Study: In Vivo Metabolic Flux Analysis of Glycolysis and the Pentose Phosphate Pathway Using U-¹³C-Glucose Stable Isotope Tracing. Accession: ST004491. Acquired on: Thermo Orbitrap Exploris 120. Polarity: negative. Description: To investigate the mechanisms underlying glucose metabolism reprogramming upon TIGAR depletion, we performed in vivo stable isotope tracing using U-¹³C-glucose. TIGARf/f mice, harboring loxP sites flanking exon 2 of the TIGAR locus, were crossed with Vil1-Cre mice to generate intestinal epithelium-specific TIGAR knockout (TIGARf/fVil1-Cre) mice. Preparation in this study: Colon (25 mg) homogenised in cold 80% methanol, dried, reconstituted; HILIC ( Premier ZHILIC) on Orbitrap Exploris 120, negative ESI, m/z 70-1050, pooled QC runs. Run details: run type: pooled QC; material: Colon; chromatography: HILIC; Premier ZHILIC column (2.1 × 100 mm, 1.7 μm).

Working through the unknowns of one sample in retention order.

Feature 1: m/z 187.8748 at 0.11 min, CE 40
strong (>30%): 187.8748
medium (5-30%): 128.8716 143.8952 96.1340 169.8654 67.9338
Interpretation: Likely inorganic or metal-containing ion.

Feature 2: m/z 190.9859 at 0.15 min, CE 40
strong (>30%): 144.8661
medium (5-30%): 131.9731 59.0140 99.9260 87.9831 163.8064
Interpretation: Likely inorganic or metal-containing ion.

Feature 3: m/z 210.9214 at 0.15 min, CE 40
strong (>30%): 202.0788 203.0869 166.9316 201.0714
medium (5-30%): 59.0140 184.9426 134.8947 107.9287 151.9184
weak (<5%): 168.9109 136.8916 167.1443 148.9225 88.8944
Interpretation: Losses from the precursor: CO2 to 166.9316. The spectrum may be mixed.

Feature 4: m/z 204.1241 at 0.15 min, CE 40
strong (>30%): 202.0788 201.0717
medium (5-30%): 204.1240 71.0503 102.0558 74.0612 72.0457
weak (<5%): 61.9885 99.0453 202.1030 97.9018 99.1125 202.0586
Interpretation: Ion formula C9H18NO4-; adduct and structure open.

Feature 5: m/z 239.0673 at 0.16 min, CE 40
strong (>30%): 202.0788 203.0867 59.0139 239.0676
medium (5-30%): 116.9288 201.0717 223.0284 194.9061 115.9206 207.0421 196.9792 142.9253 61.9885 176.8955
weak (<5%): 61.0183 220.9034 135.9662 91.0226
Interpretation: Small ions: 59.0139 C2H3O2-. The spectrum may be mixed.

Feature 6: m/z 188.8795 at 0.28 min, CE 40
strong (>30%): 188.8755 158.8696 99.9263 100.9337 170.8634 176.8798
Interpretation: Likely inorganic or metal-containing ion.

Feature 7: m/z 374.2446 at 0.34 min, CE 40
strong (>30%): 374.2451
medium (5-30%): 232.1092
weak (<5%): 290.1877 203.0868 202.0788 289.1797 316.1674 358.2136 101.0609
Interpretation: Tentatively CC(C)(C)C(=O)Nc1cc(NC(=O)C(C)(C)C)cc(NC(=O)C(C)(C)C)c1 (C21H33N3O3, [M-H]-). Class: Benzene and substituted derivatives.
Annotated peaks: m/z 101.0609 C5H9O2-; m/z 232.1092 C12H14N3O2- (loss of C9H18O); m/z 289.1797 C16H23N3O2-•; m/z 290.1877 C16H24N3O2- (loss of C5H8O); m/z 316.1674 C17H22N3O3- (loss of C4H10); m/z 358.2136 C20H28N3O3- (loss of CH4); m/z 374.2451 C21H32N3O3- precursor
Possible structures for C21H33N3O3 [M-H]- (probability): CC(C)(C)C(=O)Nc1cc(NC(=O)C(C)(C)C)cc(NC(=O)C(C)(C)C)c1 0.64; CC(C)(C)C(=O)Nc1ccc(NC(=O)C(C)(C)C)c(NC(=O)C(C)(C)C)c1 0.03; other 0.33

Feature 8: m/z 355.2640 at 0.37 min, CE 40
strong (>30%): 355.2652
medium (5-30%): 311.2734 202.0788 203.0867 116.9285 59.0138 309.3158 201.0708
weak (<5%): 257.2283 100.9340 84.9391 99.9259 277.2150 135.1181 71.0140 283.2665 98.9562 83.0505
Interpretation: Losses from the precursor: CO2 to 311.2734. Small ions: 135.1181 C10H15-, 83.0505 C5H7O-, 71.0140 C3H3O2-, 59.0138 C2H3O2-.

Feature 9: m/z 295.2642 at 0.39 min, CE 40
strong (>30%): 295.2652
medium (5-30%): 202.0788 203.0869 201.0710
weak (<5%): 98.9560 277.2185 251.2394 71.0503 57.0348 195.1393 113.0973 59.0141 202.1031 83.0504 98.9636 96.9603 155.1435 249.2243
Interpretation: Small ions: 113.0973 C7H13O-, 71.0503 C4H7O-, 59.0141 C2H3O2-, 57.0348 C3H5O-.

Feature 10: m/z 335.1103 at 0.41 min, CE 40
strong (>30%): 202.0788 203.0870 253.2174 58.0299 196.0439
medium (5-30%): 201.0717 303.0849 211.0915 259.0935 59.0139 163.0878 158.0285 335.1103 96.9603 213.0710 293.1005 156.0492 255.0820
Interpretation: Losses from the precursor: CH4O to 303.0849. Small ions: 59.0139 C2H3O2-, 58.0299 C2H4NO-.

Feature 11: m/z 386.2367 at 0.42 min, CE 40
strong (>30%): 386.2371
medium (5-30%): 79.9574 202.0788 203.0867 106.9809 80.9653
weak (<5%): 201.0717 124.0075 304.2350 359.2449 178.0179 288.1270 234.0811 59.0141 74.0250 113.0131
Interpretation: Tentative formulas, best first: C20H36NO4S- 0.81. Top candidate: [M-H]- of C20H37NO4S. Under C20H36NO4S-: assigned ions: 178.0179 C5H8NO4S-, 124.0075 C2H6NO3S-, 106.9809 C2H3O3S-, 80.9653 HO3S-.

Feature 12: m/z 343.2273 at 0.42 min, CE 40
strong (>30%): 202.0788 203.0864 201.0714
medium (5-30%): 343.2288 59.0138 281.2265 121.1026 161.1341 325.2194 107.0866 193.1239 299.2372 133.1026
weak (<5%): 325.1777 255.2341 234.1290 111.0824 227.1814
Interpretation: Small ions: 161.1341 C12H17-, 133.1026 C10H13-, 121.1026 C9H13-, 107.0866 C8H11-, 59.0138 C2H3O2-.

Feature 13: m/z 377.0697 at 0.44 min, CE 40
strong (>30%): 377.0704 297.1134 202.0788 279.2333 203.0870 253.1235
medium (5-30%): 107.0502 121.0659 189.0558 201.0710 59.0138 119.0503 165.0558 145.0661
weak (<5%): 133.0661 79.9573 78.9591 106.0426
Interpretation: Losses from the precursor: SO3 to 297.1134. Small ions: 121.0659 C8H9O-, 107.0502 C7H7O-, 59.0138 C2H3O2-.

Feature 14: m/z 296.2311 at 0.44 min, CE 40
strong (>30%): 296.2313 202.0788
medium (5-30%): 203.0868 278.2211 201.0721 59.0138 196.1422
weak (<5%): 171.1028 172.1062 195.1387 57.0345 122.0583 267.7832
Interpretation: Ion formula C18H31O3-; adduct and structure open. What was isolated is the M+1 isotope of that ion.

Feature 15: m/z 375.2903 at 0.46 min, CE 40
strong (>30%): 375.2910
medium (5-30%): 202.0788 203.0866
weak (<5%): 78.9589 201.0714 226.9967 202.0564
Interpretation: Ion formula probably C24H39O3-. This ion alone may not settle the call.

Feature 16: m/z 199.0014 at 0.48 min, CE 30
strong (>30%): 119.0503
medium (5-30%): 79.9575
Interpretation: Ion formula probably C4H8O7P-. Much of the strong signal is not assigned to this ion.

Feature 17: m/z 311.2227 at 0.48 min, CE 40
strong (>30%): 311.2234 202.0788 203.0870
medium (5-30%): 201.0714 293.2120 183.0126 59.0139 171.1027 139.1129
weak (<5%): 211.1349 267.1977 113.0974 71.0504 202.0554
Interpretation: Ion formula C18H31O4-; adduct and structure open.

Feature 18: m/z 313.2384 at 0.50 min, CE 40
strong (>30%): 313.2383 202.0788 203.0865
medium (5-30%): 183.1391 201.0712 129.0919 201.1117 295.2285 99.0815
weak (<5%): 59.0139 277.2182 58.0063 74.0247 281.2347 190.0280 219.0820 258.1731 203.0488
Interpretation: Ion formula probably C18H33O4-.

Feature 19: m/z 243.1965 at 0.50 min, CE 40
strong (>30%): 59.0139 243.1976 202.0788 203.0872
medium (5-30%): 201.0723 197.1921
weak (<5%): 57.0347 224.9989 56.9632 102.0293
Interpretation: Ion formula C14H27O3-; adduct and structure open.

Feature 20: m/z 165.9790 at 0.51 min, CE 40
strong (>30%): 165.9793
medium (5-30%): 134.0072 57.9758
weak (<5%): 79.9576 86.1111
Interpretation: [M-H]- of C7H5NS2, probably 2-Mercaptobenzothiazole, Sc1nc2ccccc2s1. Class: Benzothiazoles.
Annotated peaks: m/z 57.9758 CNS- (loss of C6H4S); m/z 134.0072 C7H4NS- (loss of S); m/z 165.9793 C7H4NS2- precursor
Possible structures for C7H5NS2 [M-H]- (probability): 2-Mercaptobenzothiazole, Sc1nc2ccccc2s1 0.77; 1,2-benzodithiol-3-imine, N=c1ssc2ccccc12 0.06; other 0.17

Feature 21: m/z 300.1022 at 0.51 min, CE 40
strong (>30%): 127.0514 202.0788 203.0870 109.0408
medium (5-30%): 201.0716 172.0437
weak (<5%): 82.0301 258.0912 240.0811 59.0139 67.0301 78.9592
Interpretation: Ion formula probably C12H18N3O4S-.
Annotated peaks: m/z 82.0301 C4H4NO-; m/z 109.0408 C5H5N2O- (loss of C7H13NO3S); m/z 127.0514 C5H7N2O2- (loss of C7H11NO2S); m/z 172.0437 C7H10NO2S- (loss of C5H8N2O2); m/z 258.0912 C10H16N3O3S- (loss of C2H2O)

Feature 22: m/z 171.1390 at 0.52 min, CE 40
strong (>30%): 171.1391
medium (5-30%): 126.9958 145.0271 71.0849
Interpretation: Ion formula C10H19O2-; adduct and structure open. Possibly formed in the source.

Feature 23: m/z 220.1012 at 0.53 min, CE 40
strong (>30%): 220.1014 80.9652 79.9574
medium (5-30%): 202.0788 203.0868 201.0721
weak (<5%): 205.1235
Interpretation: Likely formula C9H19NO3S ([M-H]-, ion C9H18NO3S-).
Annotated peaks: m/z 80.9652 HO3S- (loss of C9H17N); m/z 220.1014 C9H18NO3S- precursor
Possible structures for C9H19NO3S [M-H]- (probability): CAPS, O=S(=O)(O)CCCNC1CCCCC1 0.46; other 0.54

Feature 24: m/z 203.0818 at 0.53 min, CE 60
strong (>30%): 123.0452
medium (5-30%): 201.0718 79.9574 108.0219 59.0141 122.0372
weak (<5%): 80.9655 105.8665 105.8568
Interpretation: Small ions: 123.0452 C7H7O2-, 59.0141 C2H3O2-. The spectrum may be mixed.

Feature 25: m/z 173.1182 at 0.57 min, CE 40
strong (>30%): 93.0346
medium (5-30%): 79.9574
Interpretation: Likely formula C9H18O3 ([M-H]-, ion C9H17O3-). The spectrum may be mixed.
Annotated peaks: m/z 93.0346 C6H5O- (loss of C3H12O2)
